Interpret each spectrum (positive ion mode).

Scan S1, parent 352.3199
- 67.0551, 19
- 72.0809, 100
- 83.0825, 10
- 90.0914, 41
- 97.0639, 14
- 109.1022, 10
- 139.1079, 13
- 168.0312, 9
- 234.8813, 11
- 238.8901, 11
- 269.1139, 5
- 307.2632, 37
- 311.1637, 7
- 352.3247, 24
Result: Neutral losses: C2H7N to 307.2632. Candidate ion formulas, none certain: C22H42NO2+ (score 0.59, explains 38%). The first would be C22H41NO2 as [M+H]+. If C22H42NO2+: peaks explained: 307.2632 C20H35O2+, 97.0639 C6H9O+, 90.0914 C4H12NO+, 72.0809 C4H10N+, 67.0551 C5H7+. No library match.

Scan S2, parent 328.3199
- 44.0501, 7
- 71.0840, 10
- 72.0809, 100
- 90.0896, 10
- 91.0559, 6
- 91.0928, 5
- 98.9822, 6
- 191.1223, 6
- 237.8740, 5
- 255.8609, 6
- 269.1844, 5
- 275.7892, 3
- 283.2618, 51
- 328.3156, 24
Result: Ion formula probably C20H42NO2+. This spectrum alone may not be enough to confirm it.
Ranked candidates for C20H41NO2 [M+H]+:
- 1-(dimethylamino)ethyl hexadecanoate, CCCCCCCCCCCCCCCC(=O)OC(C)N(C)C: 0.12
- 2-(dimethylamino)ethyl hexadecanoate, CCCCCCCCCCCCCCCC(=O)OCCN(C)C: 0.09
- none of these: 0.79
Fragment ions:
- 44.0501 C2H6N+
- 72.0809 C4H10N+
- 283.2618 C18H35O2+ loss of C2H7N

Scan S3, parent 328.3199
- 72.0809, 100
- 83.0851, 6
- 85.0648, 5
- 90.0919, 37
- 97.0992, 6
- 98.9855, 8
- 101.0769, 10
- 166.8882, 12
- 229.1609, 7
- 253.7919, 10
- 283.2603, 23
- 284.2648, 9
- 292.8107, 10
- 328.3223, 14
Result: Ion formula probably C20H42NO2+. This spectrum alone may not be enough to confirm it.
Ranked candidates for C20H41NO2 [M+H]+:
- 1-(dimethylamino)ethyl hexadecanoate, CCCCCCCCCCCCCCCC(=O)OC(C)N(C)C: 0.12
- 2-(dimethylamino)ethyl hexadecanoate, CCCCCCCCCCCCCCCC(=O)OCCN(C)C: 0.09
- none of these: 0.79
Fragment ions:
- 72.0809 C4H10N+
- 83.0851 C6H11+
- 85.0648 C5H9O+
- 90.0919 C4H12NO+
- 328.3223 precursor

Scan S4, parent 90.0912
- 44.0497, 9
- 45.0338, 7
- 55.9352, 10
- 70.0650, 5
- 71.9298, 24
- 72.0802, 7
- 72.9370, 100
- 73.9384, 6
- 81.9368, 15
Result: The ion is C4H12NO+. Some main peaks are unassigned, so the spectrum may be mixed.

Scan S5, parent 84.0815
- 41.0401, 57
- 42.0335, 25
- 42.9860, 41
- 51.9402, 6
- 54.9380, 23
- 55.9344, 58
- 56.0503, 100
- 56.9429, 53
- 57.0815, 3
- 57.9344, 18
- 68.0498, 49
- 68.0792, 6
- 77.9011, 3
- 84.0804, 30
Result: Neutral losses: C2H4 to 56.0503. By mass alone: 68.0498 C4H6N+, 56.0503 C3H6N+, 42.0335 C2H4N+. No formula scored well. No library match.

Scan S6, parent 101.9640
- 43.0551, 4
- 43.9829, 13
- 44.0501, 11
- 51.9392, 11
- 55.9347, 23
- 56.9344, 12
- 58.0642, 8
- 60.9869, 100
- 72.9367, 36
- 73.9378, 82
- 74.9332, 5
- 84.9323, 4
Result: Likely inorganic or metal-containing ion.

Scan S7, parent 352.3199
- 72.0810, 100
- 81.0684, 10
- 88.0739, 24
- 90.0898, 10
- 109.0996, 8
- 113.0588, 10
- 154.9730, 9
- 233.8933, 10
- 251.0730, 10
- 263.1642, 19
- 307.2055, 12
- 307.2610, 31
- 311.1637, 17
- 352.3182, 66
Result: By mass alone: 72.0810 C4H10N+. No formula scored well. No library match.

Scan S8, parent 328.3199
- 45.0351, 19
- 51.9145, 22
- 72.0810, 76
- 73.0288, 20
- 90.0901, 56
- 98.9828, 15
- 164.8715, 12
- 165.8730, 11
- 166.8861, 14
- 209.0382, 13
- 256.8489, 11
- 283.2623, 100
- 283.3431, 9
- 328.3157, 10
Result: Ion formula probably C20H42NO2+. This spectrum alone may not be enough to confirm it.
Ranked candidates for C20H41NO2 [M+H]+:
- 1-(dimethylamino)ethyl hexadecanoate, CCCCCCCCCCCCCCCC(=O)OC(C)N(C)C: 0.12
- 2-(dimethylamino)ethyl hexadecanoate, CCCCCCCCCCCCCCCC(=O)OCCN(C)C: 0.09
- none of these: 0.79
Fragment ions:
- 72.0810 C4H10N+
- 73.0288 C3H5O2+
- 283.2623 C18H35O2+ loss of C2H7N

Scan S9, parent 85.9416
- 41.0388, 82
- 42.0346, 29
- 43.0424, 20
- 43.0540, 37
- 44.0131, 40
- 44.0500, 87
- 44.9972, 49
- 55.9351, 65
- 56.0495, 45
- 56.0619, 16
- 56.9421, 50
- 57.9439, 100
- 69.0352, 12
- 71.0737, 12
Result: No formula scored well. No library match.

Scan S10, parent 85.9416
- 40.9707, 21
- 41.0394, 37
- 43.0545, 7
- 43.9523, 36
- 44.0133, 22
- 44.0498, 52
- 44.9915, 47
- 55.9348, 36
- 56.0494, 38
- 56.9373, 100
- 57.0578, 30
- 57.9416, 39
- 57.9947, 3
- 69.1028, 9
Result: No formula scored well. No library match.

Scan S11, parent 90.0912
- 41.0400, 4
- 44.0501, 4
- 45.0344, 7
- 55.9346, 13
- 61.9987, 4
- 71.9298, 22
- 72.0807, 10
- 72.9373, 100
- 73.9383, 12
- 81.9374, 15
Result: The ion is C4H12NO+. Some main peaks are unassigned, so the spectrum may be mixed.

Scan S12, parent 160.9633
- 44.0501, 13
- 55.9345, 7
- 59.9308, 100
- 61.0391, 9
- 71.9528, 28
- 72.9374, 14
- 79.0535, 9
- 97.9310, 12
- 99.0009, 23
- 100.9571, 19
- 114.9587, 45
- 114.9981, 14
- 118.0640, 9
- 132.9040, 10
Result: Likely inorganic or metal-containing ion.

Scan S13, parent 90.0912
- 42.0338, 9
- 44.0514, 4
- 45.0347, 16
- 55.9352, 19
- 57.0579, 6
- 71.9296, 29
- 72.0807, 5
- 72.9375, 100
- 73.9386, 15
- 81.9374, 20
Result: The ion is C4H12NO+. Some main peaks are unassigned, so the spectrum may be mixed.

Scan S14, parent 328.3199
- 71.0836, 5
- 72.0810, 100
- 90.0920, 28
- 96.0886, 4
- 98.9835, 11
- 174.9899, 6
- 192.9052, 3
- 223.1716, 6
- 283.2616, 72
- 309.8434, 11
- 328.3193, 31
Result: Ion formula probably C20H42NO2+. This spectrum alone may not be enough to confirm it.
Ranked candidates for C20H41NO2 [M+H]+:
- 1-(dimethylamino)ethyl hexadecanoate, CCCCCCCCCCCCCCCC(=O)OC(C)N(C)C: 0.13
- 2-(dimethylamino)ethyl hexadecanoate, CCCCCCCCCCCCCCCC(=O)OCCN(C)C: 0.10
- none of these: 0.77
Fragment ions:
- 72.0810 C4H10N+
- 90.0920 C4H12NO+
- 283.2616 C18H35O2+ loss of C2H7N
- 328.3193 precursor

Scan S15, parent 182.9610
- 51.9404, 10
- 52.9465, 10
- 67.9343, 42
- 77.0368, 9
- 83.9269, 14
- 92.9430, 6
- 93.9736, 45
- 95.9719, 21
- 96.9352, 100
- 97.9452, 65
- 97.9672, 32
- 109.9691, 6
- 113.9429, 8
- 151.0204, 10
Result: Likely inorganic or metal-containing ion.

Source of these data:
Organism or sample type: Homo sapiens
Mass spectrometer: 6545 Q-TOF LC/MS
Study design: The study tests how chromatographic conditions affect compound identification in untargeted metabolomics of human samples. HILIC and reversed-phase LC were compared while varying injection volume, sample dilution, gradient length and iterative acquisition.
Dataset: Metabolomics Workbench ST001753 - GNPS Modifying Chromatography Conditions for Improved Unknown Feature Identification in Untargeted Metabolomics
